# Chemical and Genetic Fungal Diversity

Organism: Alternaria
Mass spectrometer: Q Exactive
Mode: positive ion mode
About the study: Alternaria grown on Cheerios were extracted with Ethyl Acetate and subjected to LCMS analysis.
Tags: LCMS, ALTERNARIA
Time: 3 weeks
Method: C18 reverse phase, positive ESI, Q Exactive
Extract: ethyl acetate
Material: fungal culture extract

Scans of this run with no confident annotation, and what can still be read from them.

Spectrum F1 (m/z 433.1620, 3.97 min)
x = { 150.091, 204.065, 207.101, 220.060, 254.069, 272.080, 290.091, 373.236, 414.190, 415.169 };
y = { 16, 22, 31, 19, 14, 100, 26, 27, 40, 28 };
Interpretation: By mass alone: 150.091 C9H12NO+. No formula scored well. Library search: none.

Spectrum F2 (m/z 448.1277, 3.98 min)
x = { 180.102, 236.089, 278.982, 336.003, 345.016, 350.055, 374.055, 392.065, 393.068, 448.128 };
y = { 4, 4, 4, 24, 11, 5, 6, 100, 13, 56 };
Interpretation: Reads as metal adduct ion. Estimated probability 0.50.

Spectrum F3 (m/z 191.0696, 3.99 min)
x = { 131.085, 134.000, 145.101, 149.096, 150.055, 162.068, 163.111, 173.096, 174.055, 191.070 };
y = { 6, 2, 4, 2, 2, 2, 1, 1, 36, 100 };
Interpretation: Probably not a sample metabolite as such: calcium adduct ion, CaC5H15N2O3+. Estimated probability 0.52.

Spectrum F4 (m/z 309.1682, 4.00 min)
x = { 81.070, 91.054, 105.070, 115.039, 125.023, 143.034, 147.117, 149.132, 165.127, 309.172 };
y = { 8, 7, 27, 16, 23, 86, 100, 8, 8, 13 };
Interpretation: Losses from the precursor: C6H10O5 to 147.117. Ranked ion formulas (unconfirmed): C17H25O5+ (90% of fragment height). If C17H25O5+: fragment formulas: 165.127 C11H17O+, 149.132 C11H17+, 147.117 C11H15+, 143.034 C6H7O4+, 125.023 C6H5O3+, 115.039 C5H7O3+, 105.070 C8H9+, 91.054 C7H7+, 81.070 C6H9+. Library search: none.

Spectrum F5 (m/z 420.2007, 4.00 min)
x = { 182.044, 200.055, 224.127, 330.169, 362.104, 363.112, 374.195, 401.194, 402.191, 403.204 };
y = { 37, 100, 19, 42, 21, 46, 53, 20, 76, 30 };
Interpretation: C22H30NO7+; most likely C22H29NO7 as [M+H]+. No structure assigned. Estimated probability 0.84.
Peak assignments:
182.044: C8H8NO4+
200.055: C8H10NO5+
224.127: C12H18NO3+
330.169: C19H24NO4+ loss of C3H6O3
374.195: C21H28NO5+ loss of CH2O2
402.191: C22H28NO6+ loss of H2O

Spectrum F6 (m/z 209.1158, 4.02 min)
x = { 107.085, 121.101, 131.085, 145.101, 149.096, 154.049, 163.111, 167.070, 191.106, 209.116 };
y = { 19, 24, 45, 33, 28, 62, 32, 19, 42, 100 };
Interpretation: Composition C12H17O3+; not identified further. Estimated probability 1.00.
Peak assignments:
107.085: C8H11+
121.101: C9H13+ loss of C3H4O3
131.085: C10H11+ loss of C2H6O3
145.101: C11H13+ loss of CH2O2 + H2O
149.096: C10H13O+ loss of C2H4O2
163.111: C11H15O+ loss of CH2O2
167.070: C9H11O3+ loss of C3H6
191.106: C12H15O2+ loss of H2O
209.116: precursor

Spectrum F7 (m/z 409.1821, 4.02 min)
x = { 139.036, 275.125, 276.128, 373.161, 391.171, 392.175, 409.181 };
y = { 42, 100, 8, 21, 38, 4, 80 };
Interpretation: C19H30NaO8+; most likely C19H30O8 as [M+Na]+. No structure assigned. Estimated probability 0.83.
Peak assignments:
139.036: C5H8NaO3+
275.125: C14H20NaO4+
391.171: C19H28NaO7+ loss of H2O
409.181: precursor

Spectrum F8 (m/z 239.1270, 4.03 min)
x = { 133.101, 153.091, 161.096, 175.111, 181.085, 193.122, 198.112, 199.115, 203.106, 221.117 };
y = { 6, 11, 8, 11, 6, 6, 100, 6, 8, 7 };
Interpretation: C13H19O4+; most likely C13H18O4 as [M+H]+. No structure assigned. Some main peaks are unassigned, so the spectrum may be mixed.
